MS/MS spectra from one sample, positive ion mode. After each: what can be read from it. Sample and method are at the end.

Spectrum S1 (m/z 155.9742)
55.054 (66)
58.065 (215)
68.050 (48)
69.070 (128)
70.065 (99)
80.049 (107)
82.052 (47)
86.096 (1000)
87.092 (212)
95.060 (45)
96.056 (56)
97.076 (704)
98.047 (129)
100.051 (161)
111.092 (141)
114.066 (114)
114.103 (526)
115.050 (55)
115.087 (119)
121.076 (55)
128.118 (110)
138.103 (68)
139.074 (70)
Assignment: Unknown. The spectrum may be mixed. Elutes at 3.4 min. CE 35.

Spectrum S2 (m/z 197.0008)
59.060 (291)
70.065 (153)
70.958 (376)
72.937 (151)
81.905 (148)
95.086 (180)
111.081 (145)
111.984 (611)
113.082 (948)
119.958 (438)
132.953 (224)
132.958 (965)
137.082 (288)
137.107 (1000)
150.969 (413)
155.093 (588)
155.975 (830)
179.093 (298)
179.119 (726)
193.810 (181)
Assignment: No confident match or formula. The spectrum may be mixed. Elutes at 3.4 min. CE 35.

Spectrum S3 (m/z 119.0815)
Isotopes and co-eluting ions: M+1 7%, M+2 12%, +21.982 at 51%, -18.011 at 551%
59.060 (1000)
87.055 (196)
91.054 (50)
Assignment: Tentative composition C4H11N2O2+. Elutes at 3.4 min. CE 35.
Peaks: 59.060: C2H7N2+ (loss of C2H4O2); 87.055: C3H7N2O+ (loss of CH4O)

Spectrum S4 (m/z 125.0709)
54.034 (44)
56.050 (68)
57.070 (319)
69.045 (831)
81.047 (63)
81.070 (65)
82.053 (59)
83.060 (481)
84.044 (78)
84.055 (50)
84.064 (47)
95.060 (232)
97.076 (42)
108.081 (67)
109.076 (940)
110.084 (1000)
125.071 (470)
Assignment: C6H9N2O+; most likely C6H8N2O as [M+H]+. No structure assigned. The spectrum may be mixed. Elutes at 3.5 min. CE 35.

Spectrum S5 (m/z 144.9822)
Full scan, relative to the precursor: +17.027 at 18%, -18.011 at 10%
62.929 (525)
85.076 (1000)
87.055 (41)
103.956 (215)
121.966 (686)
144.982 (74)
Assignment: Likely inorganic or metal-containing ion. A better scan would help confirm this. Elutes at 3.7 min. CE 35.

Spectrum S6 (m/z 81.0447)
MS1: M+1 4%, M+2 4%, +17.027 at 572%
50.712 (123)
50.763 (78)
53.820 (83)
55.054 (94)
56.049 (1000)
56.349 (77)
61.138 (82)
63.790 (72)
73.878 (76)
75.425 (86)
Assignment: Tentative composition C4H5N2+. Some main peaks are unassigned, so the spectrum may be mixed. Elutes at 3.7 min. CE 35.

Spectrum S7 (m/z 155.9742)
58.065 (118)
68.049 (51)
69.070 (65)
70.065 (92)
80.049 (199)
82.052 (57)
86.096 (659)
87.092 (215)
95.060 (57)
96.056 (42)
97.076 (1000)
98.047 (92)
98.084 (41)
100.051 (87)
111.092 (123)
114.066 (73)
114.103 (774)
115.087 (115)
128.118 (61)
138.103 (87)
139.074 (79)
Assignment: Unassigned. The spectrum may be mixed. Elutes at 3.8 min. CE 35.

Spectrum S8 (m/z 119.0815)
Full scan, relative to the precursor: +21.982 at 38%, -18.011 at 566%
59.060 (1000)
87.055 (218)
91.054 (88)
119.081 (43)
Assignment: Tentative composition C4H11N2O2+. Elutes at 4.0 min. CE 35.
Peaks: 59.060: C2H7N2+ (loss of C2H4O2); 87.055: C3H7N2O+ (loss of CH4O); 119.081: C4H11N2O2+ precursor

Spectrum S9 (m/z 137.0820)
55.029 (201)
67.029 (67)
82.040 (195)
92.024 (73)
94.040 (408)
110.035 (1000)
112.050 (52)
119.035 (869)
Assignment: Tentative composition C6H9N4+. Possibly formed in the source. The spectrum may be mixed. Elutes at 4.4 min. CE 35.

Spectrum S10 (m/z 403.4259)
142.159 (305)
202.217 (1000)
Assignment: Tentative composition C24H55N2O2+. Elutes at 4.5 min. CE 35.
Peaks: 142.159: C9H20N+; 202.217: C12H28NO+

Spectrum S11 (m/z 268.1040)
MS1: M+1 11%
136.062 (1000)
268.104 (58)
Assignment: The ion is C10H14N5O4+. A better scan would help confirm this. Elutes at 4.5 min. CE 35.
Peaks: 136.062: C5H6N5+; 268.104: C10H14N5O4+ precursor
Structure candidates for C10H13N5O4 [M+H]+, most likely first: 2-(hydroxymethyl)-5-(2-imino-1H-purin-9-yl)oxolane-3,4-diol, N=c1nc2c(c[nH]1)ncn2C1OC(CO)C(O)C1O 11%; Adenosine, Nc1ncnc2c1ncn2C1OC(CO)C(O)C1O 7%; Nc1nncc2c1ncn2C1OC(CO)C(O)C1O 5%; other 77%

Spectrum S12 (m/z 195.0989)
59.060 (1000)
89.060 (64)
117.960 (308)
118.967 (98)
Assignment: Fragments with one fitting formula: 89.060 C4H9O2+, 59.060 C2H7N2+. The spectrum may be mixed. Elutes at 4.7 min. CE 35.

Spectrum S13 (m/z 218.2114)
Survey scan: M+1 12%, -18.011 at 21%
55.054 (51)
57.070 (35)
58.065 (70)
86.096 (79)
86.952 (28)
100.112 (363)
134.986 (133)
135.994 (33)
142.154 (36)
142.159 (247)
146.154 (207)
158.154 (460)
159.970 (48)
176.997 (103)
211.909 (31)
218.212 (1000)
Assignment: C12H28NO2+; most likely C12H27NO2 as [M+H]+. No structure assigned. Elutes at 4.7 min. CE 35.
Peaks: 55.054: C4H7+; 57.070: C4H9+; 58.065: C3H8N+; 86.096: C5H12N+; 100.112: C6H14N+; 142.159: C9H20N+ (loss of C3H8O2); 146.154: C8H20NO+ (loss of C4H8O); 158.154: C9H20NO+ (loss of C3H8O); 218.212: C12H28NO2+ precursor
Structure candidates for C12H27NO2 [M+H]+, most likely first: 4-[butyl(3-hydroxybutyl)amino]butan-2-ol, CCCCN(CCC(C)O)CCC(C)O 33%; other 67%

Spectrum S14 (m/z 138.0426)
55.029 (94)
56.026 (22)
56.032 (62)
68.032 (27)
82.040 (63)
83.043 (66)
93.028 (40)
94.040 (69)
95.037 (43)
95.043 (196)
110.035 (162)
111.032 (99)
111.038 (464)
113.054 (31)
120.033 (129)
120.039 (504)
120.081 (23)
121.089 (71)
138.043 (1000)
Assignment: Fragments with one fitting formula: 110.035 C4H4N3O+, 94.040 C4H4N3+, 82.040 C3H4N3+, 55.029 C2H3N2+. The spectrum may be mixed. Elutes at 4.7 min. CE 35.

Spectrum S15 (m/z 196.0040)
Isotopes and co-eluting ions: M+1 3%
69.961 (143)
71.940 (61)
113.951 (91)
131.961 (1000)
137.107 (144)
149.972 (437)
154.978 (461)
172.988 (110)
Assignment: Likely inorganic or metal-containing ion. Elutes at 5.0 min. CE 35.

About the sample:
Organism or sample type: Homo sapiens
Mass spectrometer: Thermo Orbitrap Fusion Lumos Tribrid
Study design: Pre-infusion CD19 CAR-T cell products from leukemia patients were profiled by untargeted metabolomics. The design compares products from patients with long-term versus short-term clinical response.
This injection: clinical group: leukemia; material: pre-infusion CD19 CAR-T cells; method: HILIC positive mode; outcome: Long term responders; sample source: CAR-T cells
Study: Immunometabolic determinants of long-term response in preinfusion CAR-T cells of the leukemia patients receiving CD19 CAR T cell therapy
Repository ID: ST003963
